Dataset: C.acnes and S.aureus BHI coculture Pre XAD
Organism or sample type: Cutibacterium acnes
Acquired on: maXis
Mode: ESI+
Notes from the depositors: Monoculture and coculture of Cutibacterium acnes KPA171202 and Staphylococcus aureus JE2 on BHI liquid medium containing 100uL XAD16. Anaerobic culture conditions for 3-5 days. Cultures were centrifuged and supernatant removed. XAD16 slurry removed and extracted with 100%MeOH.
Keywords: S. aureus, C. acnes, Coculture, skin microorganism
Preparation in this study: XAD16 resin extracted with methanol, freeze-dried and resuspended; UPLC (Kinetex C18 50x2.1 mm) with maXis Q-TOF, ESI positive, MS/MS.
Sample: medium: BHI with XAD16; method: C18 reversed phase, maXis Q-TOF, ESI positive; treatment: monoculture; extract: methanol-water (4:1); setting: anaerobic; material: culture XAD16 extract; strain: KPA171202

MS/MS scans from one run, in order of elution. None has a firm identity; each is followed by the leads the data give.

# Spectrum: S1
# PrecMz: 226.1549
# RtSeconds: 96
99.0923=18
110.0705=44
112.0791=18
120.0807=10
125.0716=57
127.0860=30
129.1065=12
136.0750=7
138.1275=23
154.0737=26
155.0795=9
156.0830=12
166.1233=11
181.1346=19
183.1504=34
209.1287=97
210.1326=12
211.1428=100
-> Best ion formula, uncertain: C11H20N3O2+. This scan alone may not settle the call. Confidence 0.83.
Peaks: 209.1287 = C11H17N2O2+; 166.1233 = C10H16NO+; 154.0737 = C7H10N2O2+•; 138.1275 = C9H16N+; 136.0750 = C8H10NO+; 127.0860 = C6H11N2O+; 125.0716 = C6H9N2O+; 120.0807 = C8H10N+; 110.0705 = C5H8N3+; 99.0923 = C5H11N2+

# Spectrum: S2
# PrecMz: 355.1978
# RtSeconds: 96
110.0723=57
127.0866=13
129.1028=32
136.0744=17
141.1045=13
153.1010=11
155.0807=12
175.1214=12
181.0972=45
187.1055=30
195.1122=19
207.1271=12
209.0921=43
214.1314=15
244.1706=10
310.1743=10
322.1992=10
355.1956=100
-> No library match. No confident formula. Small ions: 129.1028 C6H13N2O+, 127.0866 C6H11N2O+.

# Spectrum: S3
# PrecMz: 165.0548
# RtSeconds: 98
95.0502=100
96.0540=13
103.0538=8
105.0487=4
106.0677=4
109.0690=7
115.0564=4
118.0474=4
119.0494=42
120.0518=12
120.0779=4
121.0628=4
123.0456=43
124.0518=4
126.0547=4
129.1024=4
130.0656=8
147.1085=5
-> Best ion formula, uncertain: C9H9O3+. Another ion of the same compound would help confirm this. Confidence 0.76.
Peaks: 119.0494 = C8H7O+; 103.0538 = C8H7+; 95.0502 = C6H7O+

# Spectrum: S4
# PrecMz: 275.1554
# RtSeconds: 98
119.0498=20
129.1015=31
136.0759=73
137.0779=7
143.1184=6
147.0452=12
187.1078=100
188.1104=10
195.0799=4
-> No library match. No confident formula. Small ions: 143.1184 C7H15N2O+.

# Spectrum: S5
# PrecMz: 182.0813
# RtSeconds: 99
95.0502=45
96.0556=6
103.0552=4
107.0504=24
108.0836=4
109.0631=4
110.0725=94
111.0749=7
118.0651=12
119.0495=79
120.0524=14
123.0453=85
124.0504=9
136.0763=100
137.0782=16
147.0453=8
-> Best ion formula, uncertain: C9H12NO3+. This scan alone may not settle the call. Confidence 0.76.
Candidates for C9H11NO3 [M+H]+, with the chance of each: 15% Tyrosine, NC(Cc1ccc(O)cc1)C(=O)O; 3% o-Tyrosine, NC(Cc1ccccc1O)C(=O)O; 82% other
Peaks: 136.0763 = C8H10NO+; 119.0495 = C8H7O+; 118.0651 = C8H8N+; 103.0552 = C8H7+

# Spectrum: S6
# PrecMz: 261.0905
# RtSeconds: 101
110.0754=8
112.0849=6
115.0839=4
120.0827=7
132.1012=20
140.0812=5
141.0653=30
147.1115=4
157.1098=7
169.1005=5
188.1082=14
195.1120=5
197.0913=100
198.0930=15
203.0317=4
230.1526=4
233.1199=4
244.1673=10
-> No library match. Ranked ion formulas (unconfirmed): C10H17N2O4S+, score 0.17. Small ions: 141.0653 C6H9N2O2+.

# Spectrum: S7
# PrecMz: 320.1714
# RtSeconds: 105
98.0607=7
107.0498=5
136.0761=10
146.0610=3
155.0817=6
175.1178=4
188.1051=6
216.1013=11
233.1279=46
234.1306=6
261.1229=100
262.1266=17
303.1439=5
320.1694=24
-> Tentatively N=C(N)NCCCC1NC(=O)C(Cc2ccc(O)cc2)NC1=O or a related isomer (C15H21N5O3, [M+H]+). Confidence 0.66.
Candidates for C15H21N5O3 [M+H]+, with the chance of each: 66% N=C(N)NCCCC1NC(=O)C(Cc2ccc(O)cc2)NC1=O; 34% other
Peaks: 320.1694 = precursor; 303.1439 = C15H19N4O3+; 261.1229 = C14H17N2O3+; 233.1279 = C13H17N2O2+; 216.1013 = C13H14NO2+; 155.0817 = C7H11N2O2+; 136.0761 = C8H10NO+; 107.0498 = C7H7O+; 98.0607 = C5H8NO+

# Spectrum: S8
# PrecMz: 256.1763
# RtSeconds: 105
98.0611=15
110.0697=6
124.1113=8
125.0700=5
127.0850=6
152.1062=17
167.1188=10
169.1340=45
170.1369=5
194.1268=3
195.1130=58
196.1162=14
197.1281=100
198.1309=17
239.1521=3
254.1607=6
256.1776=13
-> Best ion formula, uncertain: C11H22N5O2+. Likely class: Carboxylic acids and derivatives. Confidence 0.67.
Candidates for C11H21N5O2 [M+H]+, with the chance of each: 16% CC(C)C1NC(=O)C(CCCNC(=N)N)NC1=O (in silico); 84% other
Peaks: 256.1776 = precursor; 197.1281 = C10H17N2O2+; 195.1130 = C10H15N2O2+; 169.1340 = C9H17N2O+; 167.1188 = C9H15N2O+; 152.1062 = C9H14NO+; 124.1113 = C8H14N+

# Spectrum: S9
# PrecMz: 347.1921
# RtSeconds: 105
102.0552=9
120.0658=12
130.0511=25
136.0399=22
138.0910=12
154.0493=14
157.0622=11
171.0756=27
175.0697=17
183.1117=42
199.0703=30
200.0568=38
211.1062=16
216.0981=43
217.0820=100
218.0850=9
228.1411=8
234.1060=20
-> Best ion formula, uncertain: C14H27N4O6+. Another ion of the same compound would help confirm this. Confidence 0.75.
Peaks: 217.0820 = C8H13N2O5+; 216.0981 = C8H14N3O4+; 171.0756 = C7H11N2O3+; 154.0493 = C7H8NO3+; 138.0910 = C8H12NO+; 136.0399 = C7H6NO2+; 120.0658 = C4H10NO3+; 102.0552 = C4H8NO2+

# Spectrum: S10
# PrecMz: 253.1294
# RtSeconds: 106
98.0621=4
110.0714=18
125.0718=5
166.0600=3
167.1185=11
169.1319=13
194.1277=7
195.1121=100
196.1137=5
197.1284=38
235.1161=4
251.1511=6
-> Best ion formula, uncertain: C11H17N4O3+. Another ion of the same compound would help confirm this. Confidence 0.52.
Peaks: 197.1284 = C10H17N2O2+; 195.1121 = C10H15N2O2+; 167.1185 = C9H15N2O+; 125.0718 = C6H9N2O+; 110.0714 = C5H8N3+

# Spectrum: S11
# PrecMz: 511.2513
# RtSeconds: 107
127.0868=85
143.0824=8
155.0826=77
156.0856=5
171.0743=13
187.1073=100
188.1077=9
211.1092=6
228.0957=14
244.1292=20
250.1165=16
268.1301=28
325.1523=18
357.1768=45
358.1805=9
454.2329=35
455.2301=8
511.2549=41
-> Tentatively CC(NC(=O)C1CCCN1C(=O)CNC(=O)C1CC(O)CN1C(=O)C1CCCN1C(=O)CN)C(=O)O or a related isomer (C22H34N6O8, [M+H]+). Likely class: Polypeptides. Confidence 0.56.
Candidates for C22H34N6O8 [M+H]+, with the chance of each: 56% CC(NC(=O)C1CCCN1C(=O)CNC(=O)C1CC(O)CN1C(=O)C1CCCN1C(=O)CN)C(=O)O; 44% other
Peaks: 511.2549 = precursor; 357.1768 = C15H25N4O6+; 268.1301 = C12H18N3O4+; 244.1292 = C10H18N3O4+; 188.1077 = C12H14NO+; 187.1073 = C8H15N2O3+; 171.0743 = C5H9N5O2+•; 155.0826 = C7H11N2O2+; 143.0824 = C6H11N2O2+; 127.0868 = C6H11N2O+

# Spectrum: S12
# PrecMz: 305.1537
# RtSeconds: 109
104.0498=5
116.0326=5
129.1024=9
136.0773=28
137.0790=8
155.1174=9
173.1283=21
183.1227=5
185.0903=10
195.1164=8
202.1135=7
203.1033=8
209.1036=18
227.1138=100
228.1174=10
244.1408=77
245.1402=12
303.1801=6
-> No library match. No confident formula. Small ions: 129.1024 C6H13N2O+, 104.0498 C7H6N+.

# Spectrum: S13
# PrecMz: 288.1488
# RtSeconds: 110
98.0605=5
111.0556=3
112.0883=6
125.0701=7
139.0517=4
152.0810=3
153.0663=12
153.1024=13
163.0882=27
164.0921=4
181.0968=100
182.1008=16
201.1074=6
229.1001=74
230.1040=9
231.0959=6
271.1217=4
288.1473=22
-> C11H22N5O2S+; most likely C11H21N5O2S as [M+H]+. No structure assigned. Confidence 0.90.
Candidates for C11H21N5O2S [M+H]+, with the chance of each: 20% CSCCC1NC(=O)C(CCCNC(=N)N)NC1=O (in silico); 80% other
Peaks: 288.1473 = precursor; 271.1217 = C11H19N4O2S+; 229.1001 = C10H17N2O2S+; 181.0968 = C9H13N2O2+; 153.1024 = C8H13N2O+; 153.0663 = C7H9N2O2+; 98.0605 = C5H8NO+

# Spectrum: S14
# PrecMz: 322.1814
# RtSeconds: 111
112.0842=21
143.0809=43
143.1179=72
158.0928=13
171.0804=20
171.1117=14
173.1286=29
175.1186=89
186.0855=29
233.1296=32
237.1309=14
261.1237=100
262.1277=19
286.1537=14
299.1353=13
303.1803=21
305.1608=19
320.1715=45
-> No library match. No confident formula. Small ions: 173.1286 C8H17N2O2+, 143.1179 C7H15N2O+.

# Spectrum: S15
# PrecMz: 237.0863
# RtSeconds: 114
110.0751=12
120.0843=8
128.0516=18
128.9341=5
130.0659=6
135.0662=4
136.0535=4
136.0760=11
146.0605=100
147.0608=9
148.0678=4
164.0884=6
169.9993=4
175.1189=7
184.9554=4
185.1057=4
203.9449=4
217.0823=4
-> Ion formula C11H13N2O4+; adduct and structure open. This scan alone may not settle the call. Confidence 0.93.
Candidates, with the chance of each: 16% 3-(5-hydroxy-1H-indol-3-yl)-2-oxopropanoic acid, O=C(O)C(=O)Cc1c[nH]c2ccc(O)cc12 as [M+NH4]+; 3% 3-(3-hydroxy-2-oxo-2,3-dihydro-1H-indol-3-yl)-alanine, NC(CC1(O)C(=O)Nc2ccccc21)C(=O)O as [M+H]+; 81% other
Peaks: 146.0605 = C9H8NO+; 136.0760 = C8H10NO+; 130.0659 = C9H8N+

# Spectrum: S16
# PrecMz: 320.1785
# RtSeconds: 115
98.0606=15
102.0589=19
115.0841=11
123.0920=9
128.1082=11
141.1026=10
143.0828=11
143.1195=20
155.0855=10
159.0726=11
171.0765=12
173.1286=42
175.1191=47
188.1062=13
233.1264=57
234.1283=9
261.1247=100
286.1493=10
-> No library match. No confident formula. Small ions: 155.0855 C12H11+, 141.1026 C7H13N2O+, 123.0920 C7H11N2+, 98.0606 C5H8NO+.

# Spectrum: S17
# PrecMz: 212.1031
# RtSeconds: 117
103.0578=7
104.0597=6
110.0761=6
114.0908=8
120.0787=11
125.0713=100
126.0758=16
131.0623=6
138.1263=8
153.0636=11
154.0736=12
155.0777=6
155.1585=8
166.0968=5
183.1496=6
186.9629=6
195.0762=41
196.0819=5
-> Best ion formula, uncertain: C9H14N3O3+. The call may need more than this one scan. Confidence 0.84.
Peaks: 195.0762 = C9H11N2O3+; 166.0968 = C8H12N3O+; 154.0736 = C7H10N2O2+•; 125.0713 = C6H9N2O+; 114.0908 = C6H12NO+

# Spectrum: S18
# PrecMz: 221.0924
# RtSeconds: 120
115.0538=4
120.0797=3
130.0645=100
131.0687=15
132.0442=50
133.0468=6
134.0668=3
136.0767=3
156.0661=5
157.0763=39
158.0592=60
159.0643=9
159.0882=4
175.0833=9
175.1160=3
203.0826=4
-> Tentatively Oxindolylalanine, NC(CC1C(=O)Nc2ccccc21)C(=O)O (C11H12N2O3, [M+H]+). This scan alone may not settle the call. Confidence 0.51.
Candidates for C11H12N2O3 [M+H]+, with the chance of each: 51% Oxindolylalanine, NC(CC1C(=O)Nc2ccccc21)C(=O)O; 3% 2-amino-3-(3-hydroxyindol-3-yl)propanoic acid, NC(CC1(O)C=Nc2ccccc21)C(=O)O; 46% other
Peaks: 158.0592 = C10H8NO+; 157.0763 = C10H9N2+; 156.0661 = C7H10NO3+; 132.0442 = C8H6NO+; 130.0645 = C9H8N+; 115.0538 = C9H7+

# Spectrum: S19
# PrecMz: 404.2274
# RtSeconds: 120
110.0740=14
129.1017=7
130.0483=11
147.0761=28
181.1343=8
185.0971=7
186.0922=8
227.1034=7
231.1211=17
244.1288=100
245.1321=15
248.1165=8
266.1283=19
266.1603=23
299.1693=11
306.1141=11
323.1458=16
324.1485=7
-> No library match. No confident formula. Small ions: 147.0761 C5H11N2O3+.

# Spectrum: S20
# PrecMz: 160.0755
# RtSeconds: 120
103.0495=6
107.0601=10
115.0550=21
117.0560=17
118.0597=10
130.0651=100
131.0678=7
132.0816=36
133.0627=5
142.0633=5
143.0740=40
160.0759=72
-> Best ion formula, uncertain: C10H10NO+. The call may need more than this one scan. Confidence 0.77.
Peaks: 160.0759 = precursor; 132.0816 = C9H10N+; 130.0651 = C9H8N+; 115.0550 = C9H7+

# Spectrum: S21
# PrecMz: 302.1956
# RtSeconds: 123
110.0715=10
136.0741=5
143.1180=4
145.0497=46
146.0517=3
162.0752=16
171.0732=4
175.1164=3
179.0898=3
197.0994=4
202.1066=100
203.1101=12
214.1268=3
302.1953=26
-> Best ion formula, uncertain: C15H28NO5+. This scan alone may not settle the call. Confidence 0.88.
Peaks: 302.1953 = precursor; 202.1066 = C9H16NO4+; 162.0752 = C6H12NO4+; 145.0497 = C6H9O4+

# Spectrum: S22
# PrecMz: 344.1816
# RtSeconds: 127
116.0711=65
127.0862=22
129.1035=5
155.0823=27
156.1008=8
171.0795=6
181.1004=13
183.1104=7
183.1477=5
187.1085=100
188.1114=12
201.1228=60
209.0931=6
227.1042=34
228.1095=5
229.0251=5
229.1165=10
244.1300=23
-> Best ion formula, uncertain: C15H26N3O6+. Confidence 0.87.
Peaks: 244.1300 = C10H18N3O4+; 227.1042 = C13H13N3O+•; 209.0931 = C10H13N2O3+; 201.1228 = C9H17N2O3+; 187.1085 = C8H15N2O3+; 181.1004 = C14H13+; 155.0823 = C7H11N2O2+; 127.0862 = C6H11N2O+; 116.0711 = C5H10NO2+

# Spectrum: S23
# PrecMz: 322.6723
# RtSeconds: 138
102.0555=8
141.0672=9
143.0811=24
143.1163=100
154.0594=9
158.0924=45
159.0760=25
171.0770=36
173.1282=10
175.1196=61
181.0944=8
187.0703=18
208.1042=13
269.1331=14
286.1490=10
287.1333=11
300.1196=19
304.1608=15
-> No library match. No confident formula. Small ions: 102.0555 C4H8NO2+.

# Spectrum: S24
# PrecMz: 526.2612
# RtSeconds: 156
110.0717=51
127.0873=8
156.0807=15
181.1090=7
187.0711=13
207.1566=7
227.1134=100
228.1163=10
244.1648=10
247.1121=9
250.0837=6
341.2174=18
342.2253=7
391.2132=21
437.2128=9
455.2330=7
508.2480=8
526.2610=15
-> Tentatively CC(C)CC(NC(=O)CNC(=O)C(N)CCC(=O)O)C(=O)NC(Cc1cnc[nH]1)C(=O)NC(C)C(=O)O or a related isomer (C22H35N7O8, [M+H]+). Likely class: Polypeptides. Confidence 0.52.
Candidates for C22H35N7O8 [M+H]+, with the chance of each: 24% CC(C)CC(NC(=O)CNC(=O)C(N)CCC(=O)O)C(=O)NC(Cc1cnc[nH]1)C(=O)NC(C)C(=O)O; 3% CCC(C)C(NC(=O)CNC(=O)C(N)CCC(=O)O)C(=O)NC(Cc1cnc[nH]1)C(=O)NC(C)C(=O)O (in silico); 73% other
Peaks: 526.2610 = precursor; 437.2128 = C19H29N6O6+; 391.2132 = C21H25N7O+•; 342.2253 = C14H28N7O3+; 250.0837 = C12H8N7+; 244.1648 = C11H22N3O3+; 207.1566 = C6H19N6O2+; 187.0711 = C7H11N2O4+; 181.1090 = C8H13N4O+; 156.0807 = C11H10N+; 127.0873 = C6H11N2O+; 110.0717 = C5H8N3+

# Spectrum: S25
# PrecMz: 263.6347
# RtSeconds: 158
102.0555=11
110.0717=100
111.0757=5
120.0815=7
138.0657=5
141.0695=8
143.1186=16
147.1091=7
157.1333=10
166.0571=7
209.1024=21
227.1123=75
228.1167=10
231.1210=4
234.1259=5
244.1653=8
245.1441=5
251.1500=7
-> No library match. No confident formula.
